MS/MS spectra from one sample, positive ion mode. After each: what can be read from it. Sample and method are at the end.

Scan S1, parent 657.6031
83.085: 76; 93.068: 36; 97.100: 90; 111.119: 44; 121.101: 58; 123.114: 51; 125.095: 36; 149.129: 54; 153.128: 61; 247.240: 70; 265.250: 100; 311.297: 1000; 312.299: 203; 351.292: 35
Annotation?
Small ions: 121.101 C9H13+, 97.100 C7H13+, 83.085 C6H11+. Observed at 6.9 min.

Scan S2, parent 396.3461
81.065: 88; 86.095: 487 (C5H12N+); 91.053: 50 (C7H7+); 93.067: 50; 111.116: 57 (C8H15+); 121.100: 53 (C9H13+); 122.982: 60; 132.101: 1000 (C6H14NO2+); 177.167: 81; 187.032: 76; 320.336: 57; 349.184: 53; 350.341: 129 (C23H44NO+ (CH2O2 lost)); 378.716: 62
Which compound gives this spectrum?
Tentatively the lipid FA 18:1 amide of leucine (C24H45NO3, [M+H]+). A better scan would help confirm this. (p = 0.69). Observed at 7.0 min.

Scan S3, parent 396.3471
81.070: 177 (C6H9+); 83.085: 38; 86.095: 650; 87.098: 145; 111.079: 59; 127.020: 38; 132.102: 1000 (C6H14NO2+); 133.095: 63; 135.116: 61 (C10H15+); 138.132: 45; 141.126: 45 (C9H17O+); 256.307: 38; 296.249: 33; 350.341: 49
Identity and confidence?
Tentatively the lipid FA 18:1 amide of leucine (C24H45NO3, [M+H]+). A better scan would help confirm this. (p = 0.69). Observed at 7.0 min.

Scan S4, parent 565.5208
81.069: 109 (C6H9+); 83.084: 138 (C6H11+); 93.070: 87 (C7H9+); 95.084: 131 (C7H11+); 97.100: 147 (C7H13+); 121.100: 103 (C9H13+); 135.116: 104 (C10H15+); 139.110: 95 (C9H15O+); 149.131: 143 (C11H17+); 247.241: 206 (C18H31+); 265.253: 1000; 266.255: 152; 283.263: 198 (C18H35O2+); 529.499: 120
Identity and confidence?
Composition C36H69O4+; not identified further. Class: Fatty Acyls. (p = 1.00). Observed at 7.0 min.

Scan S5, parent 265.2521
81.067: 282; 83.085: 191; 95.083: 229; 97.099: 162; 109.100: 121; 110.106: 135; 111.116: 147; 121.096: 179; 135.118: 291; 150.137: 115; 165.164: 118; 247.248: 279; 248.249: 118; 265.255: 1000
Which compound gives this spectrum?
Small ions: 111.116 C8H15+, 109.100 C8H13+, 83.085 C6H11+. Observed at 7.0 min.

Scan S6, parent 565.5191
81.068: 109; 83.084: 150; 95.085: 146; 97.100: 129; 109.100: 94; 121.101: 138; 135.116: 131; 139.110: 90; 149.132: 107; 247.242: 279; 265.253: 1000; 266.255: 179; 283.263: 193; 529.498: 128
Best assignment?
Composition C36H69O4+; not identified further. Observed at 7.0 min.

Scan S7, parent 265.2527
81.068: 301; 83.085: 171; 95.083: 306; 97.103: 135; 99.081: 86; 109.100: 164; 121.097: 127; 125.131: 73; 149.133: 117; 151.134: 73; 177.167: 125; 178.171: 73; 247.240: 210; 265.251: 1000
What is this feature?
Composition C18H33O+; not identified further. A better scan would help confirm this. Observed at 7.0 min.

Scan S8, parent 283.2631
81.069: 553 (C6H9+); 83.086: 962 (C6H11+); 85.101: 478 (C6H13+ (C12H22O2 lost)); 93.069: 543 (C7H9+ (C11H26O2 lost)); 95.084: 527 (C7H11+ (C11H24O2 lost)); 97.100: 859 (C7H13+ (C11H22O2 lost)); 107.084: 468 (C8H11+ (C10H24O2 lost)); 121.101: 774 (C9H13+ (C9H22O2 lost)); 125.093: 391; 135.117: 685 (C10H15+ (C8H20O2 lost)); 149.133: 372; 153.125: 431; 247.243: 1000; 265.250: 529 (C18H33O+ (H2O lost))
Identity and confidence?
Composition C18H35O2+; not identified further. May be an in-source fragment. (p = 1.00). Observed at 7.0 min.

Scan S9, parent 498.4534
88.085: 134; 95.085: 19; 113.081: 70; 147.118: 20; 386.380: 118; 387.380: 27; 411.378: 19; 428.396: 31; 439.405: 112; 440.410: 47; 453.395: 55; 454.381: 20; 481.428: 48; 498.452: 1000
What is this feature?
C31H56N5+; most likely C31H55N5 as [M+H]+. No structure assigned. Observed at 7.1 min.

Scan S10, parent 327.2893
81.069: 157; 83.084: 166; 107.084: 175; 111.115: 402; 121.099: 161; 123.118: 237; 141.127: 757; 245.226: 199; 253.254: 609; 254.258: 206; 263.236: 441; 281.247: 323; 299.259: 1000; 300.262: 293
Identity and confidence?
Ion formula probably C20H39O3+. A better scan would help confirm this. Observed at 7.1 min.

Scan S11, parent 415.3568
84.086: 34; 95.085: 95 (C7H11+); 123.080: 57 (C8H11O+); 124.082: 43; 125.132: 56 (C9H17+); 151.074: 1000 (C9H11O2+); 152.076: 120; 162.063: 32; 163.075: 40; 176.074: 40; 177.091: 163; 191.105: 211 (C12H15O2+); 205.113: 78; 273.217: 41
What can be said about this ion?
Ion formula probably C28H47O2+. A better scan would help confirm this. (p = 0.81). Observed at 7.2 min.
Structure candidates for C28H46O2 [M+H]+, most likely first: dehydro-gamma-tocopherol, Cc1c(O)cc2c(c1C)OC(C)(CCCC(C)CCCC(C)CCCC(C)C)C=C2, p=0.10; CC(=CCCC1(C)CCc2cc(O)c(C)c(C)c2O1)CCCC(C)CCCC(C)C, p=0.06; CC(C)=CCCC(C)CCCC(C)CCCC1(C)CCc2cc(O)c(C)c(C)c2O1, p=0.06; CC(=CCCC(C)CCCC1(C)CCc2c(C)c(O)cc(C)c2O1)CCCC(C)C, p=0.04; CC(=CCCC(C)CCCC1(C)CCc2cc(O)c(C)c(C)c2O1)CCCC(C)C, p=0.04; something else, p=0.70

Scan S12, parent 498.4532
81.072: 20; 88.086: 103 (C3H10N3+); 113.078: 22; 133.100: 19 (C10H13+); 149.131: 31 (C11H17+); 163.147: 17 (C12H19+); 386.377: 48 (C27H48N+ (C4H8N4 lost)); 387.392: 21; 428.404: 22; 439.405: 54; 440.410: 26; 453.391: 31 (C29H49N4+ (C2H7N lost)); 481.424: 23 (C31H53N4+ (NH3 lost)); 498.451: 1000
What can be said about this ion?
C31H56N5+; most likely C31H55N5 as [M+H]+. No structure assigned. Class: Steroids and steroid derivatives. A better scan would help confirm this. (p = 0.71). Observed at 7.2 min.
Structure candidates for C31H55N5 [M+H]+, most likely first: CC(C)CCCC(C)C1CCC2C3CCC4CC5(CCC4(C)C3CCC12C)N=C(N)NC(N(C)C)=N5, p=0.36; CC(C)CCCC(C)C1CCC2C3CC=C4CC(N=C(N)NC(=N)N(C)C)CCC4(C)C3CCC12C, p=0.10; something else, p=0.54

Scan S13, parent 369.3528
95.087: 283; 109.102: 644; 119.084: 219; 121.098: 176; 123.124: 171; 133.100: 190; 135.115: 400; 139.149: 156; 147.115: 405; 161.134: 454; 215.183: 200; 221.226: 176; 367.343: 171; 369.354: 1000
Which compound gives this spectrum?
Small ions: 147.115 C11H15+, 133.100 C10H13+, 119.084 C9H11+. Observed at 7.3 min.

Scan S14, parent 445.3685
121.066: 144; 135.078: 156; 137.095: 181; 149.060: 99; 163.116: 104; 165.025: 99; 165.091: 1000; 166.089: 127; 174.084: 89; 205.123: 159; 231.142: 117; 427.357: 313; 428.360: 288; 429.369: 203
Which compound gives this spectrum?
Ion formula probably C29H49O3+. Observed at 7.5 min.

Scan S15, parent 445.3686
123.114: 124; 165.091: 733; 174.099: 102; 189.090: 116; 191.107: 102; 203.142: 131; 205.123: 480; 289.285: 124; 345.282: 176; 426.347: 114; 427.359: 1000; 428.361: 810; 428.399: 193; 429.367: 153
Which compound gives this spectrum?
Composition C29H49O3+; not identified further. A better scan would help confirm this. Observed at 7.5 min.

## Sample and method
Species: Homo sapiens
Mass spectrometer: maXis
Study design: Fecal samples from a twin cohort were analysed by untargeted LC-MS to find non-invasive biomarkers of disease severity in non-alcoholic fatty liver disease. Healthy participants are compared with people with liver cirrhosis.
Extract: methanol-water (1:1)
Material: feces
Clinical group: liver cirrhosis
Method: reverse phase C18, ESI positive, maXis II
Title: twin study
Keywords: fecal, NAFLD, twins
